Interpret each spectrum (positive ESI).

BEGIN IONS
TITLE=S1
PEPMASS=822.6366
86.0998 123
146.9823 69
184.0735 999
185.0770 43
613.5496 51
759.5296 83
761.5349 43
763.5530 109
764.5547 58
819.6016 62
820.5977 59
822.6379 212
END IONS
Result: Likely the lipid PC O-40:5 (C48H88NO7P, [M+H]+). (p = 0.74). tR 12.5 min.
Peak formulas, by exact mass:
- 146.9823 = C4H4O4P+
- 764.5547 = C44H79NO7P+
- 822.6379 = C48H89NO7P+ (precursor)

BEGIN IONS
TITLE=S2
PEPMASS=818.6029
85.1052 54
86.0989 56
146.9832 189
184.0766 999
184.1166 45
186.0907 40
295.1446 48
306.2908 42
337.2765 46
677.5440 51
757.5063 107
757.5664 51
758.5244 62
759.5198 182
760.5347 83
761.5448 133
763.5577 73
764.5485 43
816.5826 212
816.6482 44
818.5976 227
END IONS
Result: Likely formula C48H84NO7P ([M+H]+, ion C48H85NO7P+). (p = 0.79). tR 12.1 min.
Peak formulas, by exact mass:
- 146.9832 = C4H4O4P+
- 186.0907 = C12H12NO+
- 761.5448 = C45H78O7P+
- 763.5577 = C45H80O7P+
- 818.5976 = C48H85NO7P+ (precursor)

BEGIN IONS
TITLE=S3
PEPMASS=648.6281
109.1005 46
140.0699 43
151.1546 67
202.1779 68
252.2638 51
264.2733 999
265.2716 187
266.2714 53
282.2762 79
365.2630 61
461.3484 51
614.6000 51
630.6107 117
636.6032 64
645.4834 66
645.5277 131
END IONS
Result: Ion formula C42H82NO3+; adduct and structure open. A better scan would help confirm this. Much of the strong signal is not assigned to this ion. tR 12.4 min.

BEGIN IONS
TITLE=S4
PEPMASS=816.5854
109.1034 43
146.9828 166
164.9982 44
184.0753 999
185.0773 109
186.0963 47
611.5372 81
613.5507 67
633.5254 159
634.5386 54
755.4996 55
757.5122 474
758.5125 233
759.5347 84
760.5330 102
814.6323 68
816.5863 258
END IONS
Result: Ion formula probably C46H84NNaO7P+. Likely class: Glycerophospholipids. (p = 0.85). tR 12.3 min.
Peak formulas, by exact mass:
- 757.5122 = C43H75NaO7P+
- 758.5125 = C42H74NNaO7P+
- 759.5347 = C43H77NaO7P+
- 816.5863 = C46H84NNaO7P+ (precursor)

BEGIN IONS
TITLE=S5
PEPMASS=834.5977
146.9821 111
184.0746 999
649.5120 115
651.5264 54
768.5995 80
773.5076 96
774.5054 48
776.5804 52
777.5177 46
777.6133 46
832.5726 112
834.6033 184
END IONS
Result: Likely the lipid PC 40:6 (C48H84NO8P, [M+H]+). (p = 0.74). tR 12.4 min.

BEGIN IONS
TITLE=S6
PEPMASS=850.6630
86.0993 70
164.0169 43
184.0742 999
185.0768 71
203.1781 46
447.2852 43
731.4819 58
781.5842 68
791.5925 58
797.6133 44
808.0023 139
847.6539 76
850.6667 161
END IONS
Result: Likely the lipid PC O-42:5 (C50H92NO7P, [M+H]+). (p = 0.74). tR 12.5 min.
Peak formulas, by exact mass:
- 203.1781 = C15H23+
- 791.5925 = C47H84O7P+
- 797.6133 = C50H86O5P+
- 850.6667 = C50H93NO7P+ (precursor)

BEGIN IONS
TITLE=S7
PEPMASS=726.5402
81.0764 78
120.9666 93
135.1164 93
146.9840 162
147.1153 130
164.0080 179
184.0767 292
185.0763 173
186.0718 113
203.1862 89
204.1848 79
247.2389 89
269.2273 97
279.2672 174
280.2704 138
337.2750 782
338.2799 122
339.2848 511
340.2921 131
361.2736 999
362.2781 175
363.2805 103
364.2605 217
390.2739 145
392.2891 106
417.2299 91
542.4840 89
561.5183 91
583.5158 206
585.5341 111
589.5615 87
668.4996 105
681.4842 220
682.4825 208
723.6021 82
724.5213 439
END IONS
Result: Ion formula probably C41H77NO7P+. Likely class: Glycerophospholipids. (p = 0.79). tR 12.2 min.
Peak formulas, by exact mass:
- 135.1164 = C10H15+
- 146.9840 = C4H4O4P+
- 147.1153 = C11H15+
- 269.2273 = C20H29+
- 279.2672 = C19H35O+
- 361.2736 = C23H37O3+
- 390.2739 = C20H41NO4P+
- 392.2891 = C20H43NO4P+
- 585.5341 = C36H74O3P+
- 668.4996 = C38H71NO6P+
- 681.4842 = C39H70O7P+
- 682.4825 = C38H69NO7P+

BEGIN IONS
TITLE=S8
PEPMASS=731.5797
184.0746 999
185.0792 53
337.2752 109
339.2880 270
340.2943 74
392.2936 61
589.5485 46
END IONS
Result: Ion formula probably C41H81NO7P+. What was isolated is the M+1 isotope of that ion. (p = 0.72). tR 12.2 min.

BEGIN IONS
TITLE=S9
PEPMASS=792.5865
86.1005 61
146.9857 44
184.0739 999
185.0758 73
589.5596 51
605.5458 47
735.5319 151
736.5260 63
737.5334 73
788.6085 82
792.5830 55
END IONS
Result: Likely formula C46H82NO7P ([M+H]+, ion C46H83NO7P+). A better scan would help confirm this. (p = 0.76). tR 12.0 min.
Peak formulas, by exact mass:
- 735.5319 = C43H76O7P+
- 736.5260 = C42H75NO7P+
- 792.5830 = C46H83NO7P+ (precursor)

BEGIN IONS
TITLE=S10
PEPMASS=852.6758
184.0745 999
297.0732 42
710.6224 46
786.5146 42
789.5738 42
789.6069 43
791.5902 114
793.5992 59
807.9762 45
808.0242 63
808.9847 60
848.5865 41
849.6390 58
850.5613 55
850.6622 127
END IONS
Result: Tentatively the lipid PC O-42:4 (C50H94NO7P, [M+H]+). A better scan would help confirm this. (p = 0.64). tR 12.4 min.
Peak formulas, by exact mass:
- 789.6069 = C48H86O6P+

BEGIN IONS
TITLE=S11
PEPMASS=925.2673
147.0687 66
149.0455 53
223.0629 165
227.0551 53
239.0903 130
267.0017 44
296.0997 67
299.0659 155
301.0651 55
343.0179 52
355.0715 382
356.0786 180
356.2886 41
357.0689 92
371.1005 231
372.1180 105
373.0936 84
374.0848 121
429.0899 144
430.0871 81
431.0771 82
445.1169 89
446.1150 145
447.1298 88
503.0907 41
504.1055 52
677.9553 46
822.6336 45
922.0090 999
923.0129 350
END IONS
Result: Reads as siloxane background ion. A better scan would help confirm this. (p = 0.93). tR 12.5 min.

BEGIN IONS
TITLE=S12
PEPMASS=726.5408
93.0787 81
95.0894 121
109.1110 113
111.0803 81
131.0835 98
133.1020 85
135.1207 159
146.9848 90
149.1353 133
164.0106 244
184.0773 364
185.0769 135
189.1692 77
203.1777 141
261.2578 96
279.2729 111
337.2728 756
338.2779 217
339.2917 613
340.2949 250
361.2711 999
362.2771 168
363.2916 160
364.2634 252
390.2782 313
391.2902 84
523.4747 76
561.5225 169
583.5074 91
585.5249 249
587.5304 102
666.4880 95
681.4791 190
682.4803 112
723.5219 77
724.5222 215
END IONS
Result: Ion formula probably C41H77NO7P+. (p = 0.79). tR 12.1 min.
Peak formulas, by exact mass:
- 111.0803 = C7H11O+
- 133.1020 = C10H13+
- 146.9848 = C4H4O4P+
- 164.0106 = C4H7NO4P+
- 203.1777 = C15H23+
- 261.2578 = C19H33+
- 337.2728 = C21H37O3+
- 361.2711 = C23H37O3+
- 561.5225 = C37H69O3+
- 583.5074 = C39H67O3+
- 585.5249 = C39H69O3+
- 666.4880 = C38H69NO6P+
- 681.4791 = C39H70O7P+
- 682.4803 = C38H69NO7P+

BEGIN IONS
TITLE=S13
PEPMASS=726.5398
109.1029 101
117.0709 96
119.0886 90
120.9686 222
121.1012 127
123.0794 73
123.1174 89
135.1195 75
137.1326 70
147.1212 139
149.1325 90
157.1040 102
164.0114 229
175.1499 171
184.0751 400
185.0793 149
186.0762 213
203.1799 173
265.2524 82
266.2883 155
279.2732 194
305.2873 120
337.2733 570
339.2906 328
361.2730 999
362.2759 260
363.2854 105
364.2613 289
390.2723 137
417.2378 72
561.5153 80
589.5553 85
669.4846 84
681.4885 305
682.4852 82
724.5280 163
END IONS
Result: Ion formula probably C41H77NO7P+. (p = 0.74). tR 12.2 min.
Peak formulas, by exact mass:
- 117.0709 = C9H9+
- 120.9686 = C2H2O4P+
- 121.1012 = C9H13+
- 123.0794 = C8H11O+
- 123.1174 = C9H15+
- 137.1326 = C10H17+
- 149.1325 = C11H17+
- 186.0762 = C8H12NO4+
- 203.1799 = C15H23+
- 265.2524 = C18H33O+
- 337.2733 = C21H37O3+
- 339.2906 = C21H39O3+
- 361.2730 = C23H37O3+
- 363.2854 = C23H39O3+
- 390.2723 = C20H41NO4P+
- 417.2378 = C21H38O6P+
- 589.5553 = C39H73O3+
- 669.4846 = C38H70O7P+
- 681.4885 = C39H70O7P+
- 682.4852 = C38H69NO7P+

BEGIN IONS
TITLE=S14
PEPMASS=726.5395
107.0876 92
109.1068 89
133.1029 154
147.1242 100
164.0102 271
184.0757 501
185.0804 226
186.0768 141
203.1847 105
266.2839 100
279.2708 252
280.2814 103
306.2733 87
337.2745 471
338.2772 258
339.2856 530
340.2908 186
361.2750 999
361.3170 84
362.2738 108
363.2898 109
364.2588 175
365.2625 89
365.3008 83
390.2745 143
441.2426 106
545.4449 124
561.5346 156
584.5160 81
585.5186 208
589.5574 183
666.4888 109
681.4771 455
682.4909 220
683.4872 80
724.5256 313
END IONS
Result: Ion formula probably C41H77NO7P+. Likely class: Glycerophospholipids. (p = 0.74). tR 12.1 min.
Peak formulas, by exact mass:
- 164.0102 = C4H7NO4P+
- 186.0768 = C8H12NO4+
- 266.2839 = C18H36N+
- 337.2745 = C21H37O3+
- 339.2856 = C21H39O3+
- 363.2898 = C23H39O3+
- 364.2588 = C18H39NO4P+
- 365.3008 = C23H41O3+
- 441.2426 = C23H38O6P+
- 584.5160 = C35H71NO3P+
- 585.5186 = C39H69O3+
- 589.5574 = C39H73O3+
- 666.4888 = C38H69NO6P+

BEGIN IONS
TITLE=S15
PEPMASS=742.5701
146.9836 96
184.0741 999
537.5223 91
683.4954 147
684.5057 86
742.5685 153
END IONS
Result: Likely the lipid PC O-34:3 (C42H80NO7P, [M+H]+). (p = 0.77). tR 12.3 min.
Peak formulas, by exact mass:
- 146.9836 = C4H4O4P+
- 537.5223 = C35H69O3+
- 683.4954 = C39H72O7P+
- 742.5685 = C42H81NO7P+ (precursor)

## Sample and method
Organism: Homo sapiens
Acquired on: maXis
This injection: a blank or control run
Sample metadata: material: sputum; clinical group: cystic fibrosis; method: Bruker maXis Impact II, C18 reversed-phase LC-MS/MS; extract: ethyl acetate and methanol
Title: Longitudinal CF Sputum Samples
Tags: Cystic Fibrosis
Repository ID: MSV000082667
